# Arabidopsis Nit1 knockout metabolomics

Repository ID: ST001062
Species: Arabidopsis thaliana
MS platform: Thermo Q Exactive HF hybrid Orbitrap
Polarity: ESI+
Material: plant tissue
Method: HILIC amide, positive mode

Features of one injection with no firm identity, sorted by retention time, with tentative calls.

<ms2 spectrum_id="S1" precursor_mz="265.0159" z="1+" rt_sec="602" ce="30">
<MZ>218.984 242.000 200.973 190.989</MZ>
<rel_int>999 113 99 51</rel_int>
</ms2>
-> Likely metal adduct ion. Confidence 0.66.

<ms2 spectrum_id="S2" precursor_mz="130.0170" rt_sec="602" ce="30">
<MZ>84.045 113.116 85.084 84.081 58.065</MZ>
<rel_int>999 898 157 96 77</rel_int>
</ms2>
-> Unassigned. The spectrum may be mixed.

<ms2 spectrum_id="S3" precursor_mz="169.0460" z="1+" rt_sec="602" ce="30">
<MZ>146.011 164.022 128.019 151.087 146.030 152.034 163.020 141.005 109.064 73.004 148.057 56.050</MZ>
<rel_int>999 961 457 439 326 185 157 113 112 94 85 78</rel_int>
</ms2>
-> Likely magnesium adduct ion: MgC5H9N2O3+. This scan alone may not settle the call. Confidence 0.91.

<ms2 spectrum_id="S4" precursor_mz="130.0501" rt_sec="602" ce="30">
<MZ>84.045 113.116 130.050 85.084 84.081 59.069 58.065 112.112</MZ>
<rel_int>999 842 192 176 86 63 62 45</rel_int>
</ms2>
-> Composition C5H8NO3+; not identified further. The spectrum may be mixed.

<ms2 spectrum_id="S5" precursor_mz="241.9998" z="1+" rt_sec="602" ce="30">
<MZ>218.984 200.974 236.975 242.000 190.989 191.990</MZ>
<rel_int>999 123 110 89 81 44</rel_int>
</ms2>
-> Likely inorganic or metal-containing ion. Confidence 0.80.

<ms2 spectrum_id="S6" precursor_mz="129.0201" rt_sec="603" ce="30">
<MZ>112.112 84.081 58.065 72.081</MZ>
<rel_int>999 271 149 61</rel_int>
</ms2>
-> Unassigned. The spectrum may be mixed.

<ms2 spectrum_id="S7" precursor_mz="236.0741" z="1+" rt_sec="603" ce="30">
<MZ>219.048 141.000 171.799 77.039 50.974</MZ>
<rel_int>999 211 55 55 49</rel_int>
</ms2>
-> Tentative composition C12H14NO2S+. Confidence 0.76.
Peak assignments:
  m/z 77.039 C6H5+
  m/z 141.000 C6H5O2S+ (loss of C6H9N)
  m/z 219.048 C12H11O2S+ (loss of NH3)

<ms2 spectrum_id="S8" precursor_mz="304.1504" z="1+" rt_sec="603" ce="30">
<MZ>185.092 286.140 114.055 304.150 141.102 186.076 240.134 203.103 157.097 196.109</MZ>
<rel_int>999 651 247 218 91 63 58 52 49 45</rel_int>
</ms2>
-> [M+H]+ of C12H21N3O6, probably Nicotianamine, NC(CCNC(CCN1CCC1C(=O)O)C(=O)O)C(=O)O. Class: Carboxylic acids and derivatives. Confidence 0.76.
Peak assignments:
  m/z 114.055 C5H8NO2+ from *CN1CCC1C(=O)O
  m/z 141.102 C7H13N2O+
  m/z 157.097 C7H13N2O2+
  m/z 185.092 C8H13N2O3+
  m/z 186.076 C8H12NO4+ from *C(CCN1CCC1C(=O)O)C(=O)O
  m/z 196.109 C9H14N3O2+
  m/z 203.103 C8H15N2O4+
  m/z 240.134 C11H18N3O3+ (loss of CH2O2 + H2O)
  m/z 286.140 C12H20N3O5+ (loss of H2O)
  m/z 304.150 C12H22N3O6+ (precursor)
Candidates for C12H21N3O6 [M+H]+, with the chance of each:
  Nicotianamine, NC(CCNC(CCN1CCC1C(=O)O)C(=O)O)C(=O)O, p=0.76
  other, p=0.24

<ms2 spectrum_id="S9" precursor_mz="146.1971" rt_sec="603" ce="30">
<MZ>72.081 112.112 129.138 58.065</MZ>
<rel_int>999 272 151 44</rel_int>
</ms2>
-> Not annotated. The spectrum may be mixed.

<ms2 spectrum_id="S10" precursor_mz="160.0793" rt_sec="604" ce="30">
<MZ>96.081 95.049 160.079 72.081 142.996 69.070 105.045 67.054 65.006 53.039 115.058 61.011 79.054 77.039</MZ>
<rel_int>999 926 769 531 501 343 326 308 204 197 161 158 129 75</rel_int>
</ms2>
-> [M+H]+ of C7H13NOS; best candidate, uncertain: 6-methylsulfinylhexanenitrile, C[S+]([O-])CCCCCC#N. Confidence 0.51.
Peak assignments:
  m/z 53.039 C4H5+
  m/z 61.011 C2H5S+ (loss of C5H9NO)
  m/z 65.006 CH5OS+ (loss of C6H9N)
  m/z 67.054 C5H7+ (loss of C2H7NOS)
  m/z 69.070 C5H9+ (loss of C2H5NOS)
  m/z 72.081 C4H10N+ (loss of C3H4OS)
  m/z 77.039 C6H5+ (loss of CH9NOS)
  m/z 79.054 C6H7+ (loss of CH7NOS)
  m/z 95.049 C6H7O+ (loss of CH7NS)
  m/z 96.081 C6H10N+ (loss of CH4OS)
  m/z 115.058 C6H11S+ (loss of CH3NO)
  m/z 160.079 C7H14NOS+ (precursor)
Candidates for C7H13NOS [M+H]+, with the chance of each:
  6-methylsulfinylhexanenitrile, C[S+]([O-])CCCCCC#N, p=0.51
  6-(methylthio)hexanenitrile oxide, CSCCCCCC#[N+][O-], p=0.07
  other, p=0.42

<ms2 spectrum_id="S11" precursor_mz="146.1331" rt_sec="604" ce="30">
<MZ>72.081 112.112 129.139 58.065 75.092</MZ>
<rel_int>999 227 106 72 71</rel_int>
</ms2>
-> Unknown. The spectrum may be mixed.

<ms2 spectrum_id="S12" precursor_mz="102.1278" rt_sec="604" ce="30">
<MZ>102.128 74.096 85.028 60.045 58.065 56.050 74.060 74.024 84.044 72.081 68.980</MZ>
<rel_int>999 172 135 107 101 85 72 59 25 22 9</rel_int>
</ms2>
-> [M+H]+ of C6H15N; best candidate, uncertain: Triethylamine, CCN(CC)CC. The spectrum may be mixed.

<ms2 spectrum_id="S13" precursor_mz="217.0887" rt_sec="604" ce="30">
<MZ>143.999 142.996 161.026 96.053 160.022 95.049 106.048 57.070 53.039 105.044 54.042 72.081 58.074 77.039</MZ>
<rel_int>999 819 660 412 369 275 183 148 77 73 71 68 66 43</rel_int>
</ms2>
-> Likely magnesium adduct ion: MgC4H16N3O4Na+. Confidence 0.55.

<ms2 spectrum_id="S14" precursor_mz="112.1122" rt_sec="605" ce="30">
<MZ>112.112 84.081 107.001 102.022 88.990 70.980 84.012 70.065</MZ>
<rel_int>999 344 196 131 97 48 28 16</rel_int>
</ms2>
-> Composition C7H14N+; not identified further. This scan alone may not settle the call.

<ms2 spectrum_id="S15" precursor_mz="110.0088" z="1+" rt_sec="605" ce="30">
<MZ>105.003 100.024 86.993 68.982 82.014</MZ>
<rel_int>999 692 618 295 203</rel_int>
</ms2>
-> Likely magnesium adduct ion: MgC3H4NO2+. Confidence 0.96.
